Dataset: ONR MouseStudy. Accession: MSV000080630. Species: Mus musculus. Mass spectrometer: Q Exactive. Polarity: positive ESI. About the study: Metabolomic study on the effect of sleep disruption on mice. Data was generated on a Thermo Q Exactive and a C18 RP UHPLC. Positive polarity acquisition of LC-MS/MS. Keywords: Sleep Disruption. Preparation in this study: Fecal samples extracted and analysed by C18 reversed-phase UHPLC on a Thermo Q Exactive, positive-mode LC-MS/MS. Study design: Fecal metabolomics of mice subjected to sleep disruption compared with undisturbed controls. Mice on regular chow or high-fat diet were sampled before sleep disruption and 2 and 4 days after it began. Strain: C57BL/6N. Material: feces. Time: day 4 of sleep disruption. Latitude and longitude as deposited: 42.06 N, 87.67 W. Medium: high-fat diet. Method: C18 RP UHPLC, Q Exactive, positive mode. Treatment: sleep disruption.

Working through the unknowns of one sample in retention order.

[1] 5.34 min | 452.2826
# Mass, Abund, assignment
162.022, 999, C5H8NO3S+
95.086, 301, C7H11+
74.006, 242, C2H4NS+
81.070, 223, C6H9+
109.101, 222, C8H13+
120.011, 184, C3H6NO2S+
351.122, 159, 
107.085, 151, C8H11+
59.050, 149, C3H7O+
149.133, 149, C11H17+
121.101, 127, C9H13+
138.022, 103, C3H8NO3S+
69.070, 93, C5H9+
163.026, 90, 
84.081, 89, C5H10N+
147.116, 82, C11H15+
89.060, 77, 
67.055, 73, C5H7+
Annotation: [M+H]+ of C25H41NO4S; best candidate, uncertain: CC(=O)NC(CS(=O)CC=C(C)CCC=C(C)CCC=C(C)CCC=C(C)C)C(=O)O. Confidence 0.51.
Candidates for C25H41NO4S [M+H]+, with the chance of each: CC(=O)NC(CS(=O)CC=C(C)CCC=C(C)CCC=C(C)CCC=C(C)C)C(=O)O: 51%; none of these: 49%

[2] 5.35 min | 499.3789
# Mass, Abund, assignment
499.381, 999, precursor
89.060, 620, 
133.086, 333, 
71.086, 159, C5H11+
57.070, 137, C4H9+
177.112, 121, 
85.101, 110, C6H13+
327.201, 65, 
481.374, 47, 
90.063, 42, 
87.044, 37, C4H7O2+
134.089, 37, 
95.086, 28, C7H11+
73.065, 27, C4H9O+
101.071, 23, 
109.101, 15, 
482.375, 15, 
117.091, 15, 
Annotation: Best ion formula, uncertain: C32H51O4+. This scan alone may not settle the call. Confidence 0.88.

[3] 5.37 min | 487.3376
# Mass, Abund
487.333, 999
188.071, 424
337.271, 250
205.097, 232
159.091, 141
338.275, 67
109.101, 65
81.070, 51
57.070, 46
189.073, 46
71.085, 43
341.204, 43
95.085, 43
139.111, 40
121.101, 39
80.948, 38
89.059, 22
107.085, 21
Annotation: Low-mass fragments fit 159.091 C10H11N2+, 121.101 C9H13+, 109.101 C8H13+, 107.085 C8H11+, 95.085 C7H11+, 89.059 C4H9O2+, 81.070 C6H9+, 71.085 C5H11+, 57.070 C4H9+. Possible markers: 159.091 (tryptophan immonium).

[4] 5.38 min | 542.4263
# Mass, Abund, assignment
89.060, 999, C4H9O2+
133.086, 479, C6H13O3+
71.086, 281, C5H11+
57.070, 263, C4H9+
87.044, 261, C4H7O2+
85.101, 216, C6H13+
95.086, 91, C7H11+
69.045, 80, 
447.346, 73, 
81.070, 68, C6H9+
91.926, 64, 
177.112, 58, C8H17O4+
131.071, 57, C6H11O3+
59.061, 53, 
187.148, 52, C14H19+
381.150, 51, 
235.016, 51, 
193.937, 48, 
Annotation: Tentatively CCCCCCCCCCCOCCOCCOCCOCCOCCOCCOCCOCCO or a related isomer (C27H56O9, [M+NH4]+). Class: Organooxygen compounds. Confidence 0.57.
Candidates for C27H56O9 [M+NH4]+, with the chance of each: CCCCCCCCCCCOCCOCCOCCOCCOCCOCCOCCOCCO: 57%; none of these: 43%

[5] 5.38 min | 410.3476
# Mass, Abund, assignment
89.060, 999, 
133.086, 542, 
239.149, 343, C10H23O6+
57.070, 215, C4H9+
71.086, 187, C5H11+
393.321, 149, C21H45O6+
85.101, 145, C6H13+
177.112, 105, 
95.086, 62, C7H11+
90.063, 55, 
394.325, 51, 
151.096, 48, C6H15O4+
240.153, 45, 
73.065, 44, C4H9O+
81.070, 41, C6H9+
130.050, 41, 
353.137, 35, 
147.117, 34, 
Annotation: Tentatively 2-[2-[2-[2-(2-undecoxyethoxy)ethoxy]ethoxy]ethoxy]ethanol, CCCCCCCCCCCOCCOCCOCCOCCOCCO or a related isomer (C21H44O6, [M+NH4]+). Class: Organooxygen compounds. Confidence 0.56.
Candidates for C21H44O6 [M+NH4]+, with the chance of each: 2-[2-[2-[2-(2-undecoxyethoxy)ethoxy]ethoxy]ethoxy]ethanol, CCCCCCCCCCCOCCOCCOCCOCCOCCO: 56%; CC(C)CCCCCCCCOCCOCCOCCOCCOCCO: 6%; CCCCCCCC(C)CCOCCOCCOCCOCCOCCO: 5%; CCC(C)CCCCCCCOCCOCCOCCOCCOCCO: 5%; none of these: 28%

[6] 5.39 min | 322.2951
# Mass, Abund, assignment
89.060, 999, 
151.097, 917, C6H15O4+
71.086, 221, C5H11+
57.070, 215, C4H9+
133.086, 199, 
85.101, 175, C6H13+
305.270, 70, C17H37O4+
152.100, 58, 
107.070, 58, C4H11O3+
95.086, 49, C7H11+
90.063, 43, 
109.101, 39, 
81.070, 34, 
Annotation: Likely 2-[2-(2-undecoxyethoxy)ethoxy]ethanol, CCCCCCCCCCCOCCOCCOCCO or a close isomer (C17H36O4, [M+NH4]+). Confidence 0.72.
Candidates for C17H36O4 [M+NH4]+, with the chance of each: 2-[2-(2-undecoxyethoxy)ethoxy]ethanol, CCCCCCCCCCCOCCOCCOCCO: 72%; none of these: 28%

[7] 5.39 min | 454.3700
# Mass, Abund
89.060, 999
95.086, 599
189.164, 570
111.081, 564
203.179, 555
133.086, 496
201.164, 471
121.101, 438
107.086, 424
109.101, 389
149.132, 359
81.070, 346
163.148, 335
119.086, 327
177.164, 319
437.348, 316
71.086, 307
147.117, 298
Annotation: Low-mass fragments fit 163.148 C12H19+, 149.132 C11H17+, 147.117 C11H15+, 121.101 C9H13+, 119.086 C9H11+, 109.101 C8H13+, 107.086 C8H11+, 95.086 C7H11+, 89.060 C4H9O2+, 81.070 C6H9+, 71.086 C5H11+. Possible markers: 89.060 (polyethylene glycol unit).

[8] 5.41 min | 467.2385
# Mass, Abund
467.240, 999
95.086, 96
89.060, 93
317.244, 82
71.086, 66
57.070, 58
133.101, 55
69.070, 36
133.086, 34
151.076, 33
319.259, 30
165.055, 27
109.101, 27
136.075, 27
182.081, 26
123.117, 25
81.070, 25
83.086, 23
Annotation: Tentative formulas, best first: C23H35N2O8+, score 0.19. Low-mass fragments fit 133.101 C10H13+, 123.117 C9H15+, 109.101 C8H13+, 95.086 C7H11+, 89.060 C4H9O2+, 83.086 C6H11+, 81.070 C6H9+, 71.086 C5H11+, 69.070 C5H9+, 57.070 C4H9+. Possible markers: 89.060 (polyethylene glycol unit).

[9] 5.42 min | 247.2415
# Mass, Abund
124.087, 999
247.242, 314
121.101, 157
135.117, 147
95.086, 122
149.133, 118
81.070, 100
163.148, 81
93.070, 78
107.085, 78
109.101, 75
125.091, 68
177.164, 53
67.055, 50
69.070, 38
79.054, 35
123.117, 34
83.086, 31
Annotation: Composition C18H31+; not identified further. Much of the strong signal is not assigned to this ion.

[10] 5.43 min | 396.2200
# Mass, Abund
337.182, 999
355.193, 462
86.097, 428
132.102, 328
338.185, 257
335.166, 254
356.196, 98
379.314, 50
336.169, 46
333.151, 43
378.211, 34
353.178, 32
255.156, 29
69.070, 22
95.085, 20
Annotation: Tentative formulas, best first: C21H34NO4S+, score 0.80. The first would be C21H33NO4S as [M+H]+. Assuming C21H34NO4S+: assigned ions: 355.193 C19H31O4S+, 337.182 C19H29O3S+, 335.166 C19H27O3S+, 333.151 C19H25O3S+, 132.102 C6H14NO2+, 86.097 C5H12N+.

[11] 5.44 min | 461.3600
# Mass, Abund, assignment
165.091, 999, C10H13O2+
81.070, 125, C6H9+
205.122, 113, C13H17O2+
95.086, 107, C7H11+
166.094, 98, 
109.101, 82, C8H13+
163.112, 70, C11H15O+
149.096, 69, C10H13O+
177.091, 62, C11H13O2+
443.351, 58, C29H47O3+
69.070, 57, C5H9+
123.117, 53, C9H15+
191.107, 50, C12H15O2+
426.348, 41, 
444.357, 41, 
83.086, 40, C6H11+
97.101, 29, 
137.132, 29, 
Annotation: Tentatively 13'-carboxy-alpha-tocopherol, Cc1c(C)c2c(c(C)c1O)CCC(C)(CCCC(C)CCCC(C)CCCC(C)C(=O)O)O2 or a related isomer (C29H48O4, [M+H]+). Class: Prenol lipids. Confidence 0.54.
Candidates for C29H48O4 [M+H]+, with the chance of each: 13'-carboxy-alpha-tocopherol, Cc1c(C)c2c(c(C)c1O)CCC(C)(CCCC(C)CCCC(C)CCCC(C)C(=O)O)O2: 54%; none of these: 46%

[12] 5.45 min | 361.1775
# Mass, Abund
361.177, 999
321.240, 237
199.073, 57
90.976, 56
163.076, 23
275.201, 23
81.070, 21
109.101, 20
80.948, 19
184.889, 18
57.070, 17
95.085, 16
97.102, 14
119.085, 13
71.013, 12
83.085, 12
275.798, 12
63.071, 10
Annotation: Low-mass fragments fit 109.101 C8H13+, 97.102 C7H13+, 95.085 C7H11+, 83.085 C6H11+, 81.070 C6H9+, 71.013 C3H3O2+, 57.070 C4H9+.

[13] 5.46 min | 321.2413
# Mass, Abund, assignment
321.241, 999, precursor
184.889, 123, 
81.070, 57, C6H9+
151.097, 57, 
89.060, 51, 
95.085, 47, C7H11+
57.070, 38, C4H9+
71.086, 37, C5H11+
109.101, 37, C8H13+
274.855, 23, 
83.086, 19, C6H11+
280.262, 18, 
121.101, 16, C9H13+
97.101, 16, C7H13+
141.126, 14, 
69.070, 14, C5H9+
85.101, 14, C6H13+
263.236, 14, 
Annotation: Best ion formula, uncertain: C18H34NaO3+. Another ion of the same compound would help confirm this. Confidence 0.70.

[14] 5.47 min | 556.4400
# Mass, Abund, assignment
89.060, 999, C4H9O2+
133.086, 547, C6H13O3+
57.070, 223, C4H9+
71.086, 221, C5H11+
177.112, 141, C8H17O4+
85.101, 139, C6H13+
371.228, 75, C16H35O9+
343.222, 68, 
73.065, 63, C4H9O+
87.044, 53, C4H7O2+
539.413, 46, C28H59O9+
90.063, 39, 
97.101, 36, 
99.117, 32, 
221.138, 32, 
257.247, 30, 
117.091, 30, 
134.089, 29, 
Annotation: Likely Octaethylene glycol monododecyl ether, CCCCCCCCCCCCOCCOCCOCCOCCOCCOCCOCCOCCO or a close isomer (C28H58O9, [M+NH4]+). Class: Organooxygen compounds. Confidence 0.74.
Candidates for C28H58O9 [M+NH4]+, with the chance of each: Octaethylene glycol monododecyl ether, CCCCCCCCCCCCOCCOCCOCCOCCOCCOCCOCCOCCO: 74%; none of these: 26%

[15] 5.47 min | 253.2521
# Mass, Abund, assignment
184.889, 999, 
195.012, 905, 
57.070, 769, C4H9+
71.086, 762, C5H11+
81.070, 572, C6H9+
152.007, 531, 
141.128, 505, C9H17O+
109.101, 396, C8H13+
95.086, 375, C7H11+
123.117, 350, C9H15+
83.086, 308, C6H11+
69.070, 301, C5H9+
194.055, 286, 
253.254, 239, precursor
67.055, 234, C5H7+
97.101, 135, C7H13+
224.092, 97, 
185.889, 77, 
Annotation: Composition C17H33O+; not identified further. This scan alone may not settle the call. Confidence 0.97.

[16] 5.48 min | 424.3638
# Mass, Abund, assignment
89.060, 999, 
133.086, 620, 
239.149, 370, C10H23O6+
57.070, 233, C4H9+
71.086, 199, C5H11+
85.101, 167, C6H13+
109.101, 141, C8H13+
95.086, 140, C7H11+
81.070, 133, C6H9+
177.112, 116, 
407.331, 107, 
107.086, 90, C8H11+
135.117, 87, C10H15+
365.192, 84, 
121.101, 76, C9H13+
147.117, 67, C11H15+
69.070, 65, C5H9+
123.117, 62, C9H15+
Annotation: Tentatively Laureth-5, CCCCCCCCCCCCOCCOCCOCCOCCOCCO or a related isomer (C22H46O6, [M+NH4]+). Class: Organooxygen compounds. Confidence 0.65.
Candidates for C22H46O6 [M+NH4]+, with the chance of each: Laureth-5, CCCCCCCCCCCCOCCOCCOCCOCCOCCO: 65%; CCCCCC(C)CCCCCOCCOCCOCCOCCOCCO: 7%; CCCCCCCCC(C)CCOCCOCCOCCOCCOCCO: 6%; CCCCCCC(C)CCCCOCCOCCOCCOCCOCCO: 3%; none of these: 19%

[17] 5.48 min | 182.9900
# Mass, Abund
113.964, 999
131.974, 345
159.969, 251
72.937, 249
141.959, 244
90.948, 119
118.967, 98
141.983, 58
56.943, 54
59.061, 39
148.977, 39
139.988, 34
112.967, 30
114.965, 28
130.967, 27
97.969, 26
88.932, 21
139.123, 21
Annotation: Reads as inorganic or metal-containing ion. Confidence 0.80.

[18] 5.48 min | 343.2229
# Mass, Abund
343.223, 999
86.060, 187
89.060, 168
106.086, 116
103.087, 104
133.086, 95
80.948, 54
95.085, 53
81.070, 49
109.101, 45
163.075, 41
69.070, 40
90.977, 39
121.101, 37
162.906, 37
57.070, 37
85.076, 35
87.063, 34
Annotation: Tentative formulas, best first: C17H31N2O5+, score 0.24. Low-mass fragments fit 121.101 C9H13+, 109.101 C8H13+, 106.086 C4H12NO2+, 103.087 C4H11N2O+, 95.085 C7H11+, 89.060 C4H9O2+, 86.060 C4H8NO+, 85.076 C4H9N2+, 81.070 C6H9+, 69.070 C5H9+, 57.070 C4H9+. Possible markers: 89.060 (polyethylene glycol unit).

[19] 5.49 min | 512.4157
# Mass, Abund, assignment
89.060, 999, C4H9O2+
133.086, 575, C6H13O3+
57.070, 264, C4H9+
71.086, 235, C5H11+
85.101, 170, C6H13+
177.112, 156, C8H17O4+
327.201, 101, C14H31O8+
495.391, 78, C26H55O8+
59.050, 68, C3H7O+
97.101, 61, C7H13+
117.091, 57, C6H13O2+
73.065, 49, C4H9O+
257.247, 48, C16H33O2+
447.346, 39, 
134.090, 35, 
87.044, 35, 
69.070, 34, 
99.117, 34, 
Annotation: Tentatively Dodecylheptaglycol, CCCCCCCCCCCCOCCOCCOCCOCCOCCOCCOCCO or a related isomer (C26H54O8, [M+NH4]+). Class: Organooxygen compounds. Confidence 0.53.
Candidates for C26H54O8 [M+NH4]+, with the chance of each: Dodecylheptaglycol, CCCCCCCCCCCCOCCOCCOCCOCCOCCOCCOCCO: 53%; none of these: 47%

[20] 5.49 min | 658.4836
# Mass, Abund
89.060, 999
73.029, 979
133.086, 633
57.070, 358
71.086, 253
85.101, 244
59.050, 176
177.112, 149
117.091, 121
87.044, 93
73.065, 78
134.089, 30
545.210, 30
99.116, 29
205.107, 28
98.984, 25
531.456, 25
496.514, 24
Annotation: Low-mass fragments fit 89.060 C4H9O2+, 87.044 C4H7O2+, 85.101 C6H13+, 73.029 C3H5O2+, 71.086 C5H11+, 59.050 C3H7O+, 57.070 C4H9+. Possible markers: 89.060 (polyethylene glycol unit).

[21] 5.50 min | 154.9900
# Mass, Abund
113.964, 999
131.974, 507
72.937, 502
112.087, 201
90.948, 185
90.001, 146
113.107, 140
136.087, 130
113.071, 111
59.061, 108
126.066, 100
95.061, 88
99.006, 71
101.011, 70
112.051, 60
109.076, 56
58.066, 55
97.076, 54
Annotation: Likely iron adduct ion: FeC4H7N2O+. Confidence 0.94.

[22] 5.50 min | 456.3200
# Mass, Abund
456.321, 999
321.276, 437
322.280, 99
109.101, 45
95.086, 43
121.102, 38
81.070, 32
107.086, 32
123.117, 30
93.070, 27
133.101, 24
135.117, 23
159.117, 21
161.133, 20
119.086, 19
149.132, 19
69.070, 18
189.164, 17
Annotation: Low-mass fragments fit 135.117 C10H15+, 133.101 C10H13+, 123.117 C9H15+, 121.102 C9H13+, 109.101 C8H13+, 107.086 C8H11+, 95.086 C7H11+, 93.070 C7H9+, 81.070 C6H9+.

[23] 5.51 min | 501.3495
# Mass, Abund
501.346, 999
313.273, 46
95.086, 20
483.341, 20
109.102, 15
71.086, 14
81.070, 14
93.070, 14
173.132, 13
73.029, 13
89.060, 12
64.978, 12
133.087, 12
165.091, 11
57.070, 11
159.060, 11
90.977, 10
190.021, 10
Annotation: Precursor loses H2O to 483.341. Low-mass fragments fit 133.087 C6H13O3+, 109.102 C8H13+, 95.086 C7H11+, 93.070 C7H9+, 89.060 C4H9O2+, 81.070 C6H9+, 73.029 C3H5O2+, 71.086 C5H11+, 57.070 C4H9+. Possible markers: 133.087 (polyethylene glycol unit), 89.060 (polyethylene glycol unit).

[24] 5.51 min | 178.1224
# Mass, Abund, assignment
178.123, 999, precursor
119.049, 450, C8H7O+
58.066, 194, C3H8N+
91.054, 102, C7H7+
120.052, 41, 
136.087, 22, 
153.937, 18, 
59.073, 15, 
88.021, 11, 
126.066, 10, 
155.975, 10, 
155.933, 9, 
Annotation: Composition C11H16NO+; not identified further. This scan alone may not settle the call. Confidence 0.98.
Candidates for C11H16NO [M]+, with the chance of each: (2-formylphenyl)methyl-trimethylazanium, C[N+](C)(C)Cc1ccccc1C=O: 7%; (3-formylphenyl)methyl-trimethylazanium, C[N+](C)(C)Cc1cccc(C=O)c1: 4%; none of these: 89%

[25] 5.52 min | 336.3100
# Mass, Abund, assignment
89.060, 999, 
151.097, 763, C6H15O4+
57.070, 325, C4H9+
133.086, 267, 
71.086, 263, C5H11+
85.101, 169, C6H13+
319.284, 131, C18H39O4+
107.070, 67, C4H11O3+
95.086, 51, C7H11+
109.101, 48, C8H13+
90.063, 44, 
152.100, 40, 
69.070, 40, 
97.101, 38, 
69.045, 35, 
83.086, 35, 
320.289, 32, 
59.050, 32, 
Annotation: Likely Triethylene Glycol Monododecyl Ether, CCCCCCCCCCCCOCCOCCOCCO or a close isomer (C18H38O4, [M+NH4]+). Class: Organooxygen compounds. Confidence 0.79.
Candidates for C18H38O4 [M+NH4]+, with the chance of each: Triethylene Glycol Monododecyl Ether, CCCCCCCCCCCCOCCOCCOCCO: 79%; 2-[2-[2-(10-methylundecoxy)ethoxy]ethoxy]ethanol, CC(C)CCCCCCCCCOCCOCCOCCO: 3%; none of these: 18%
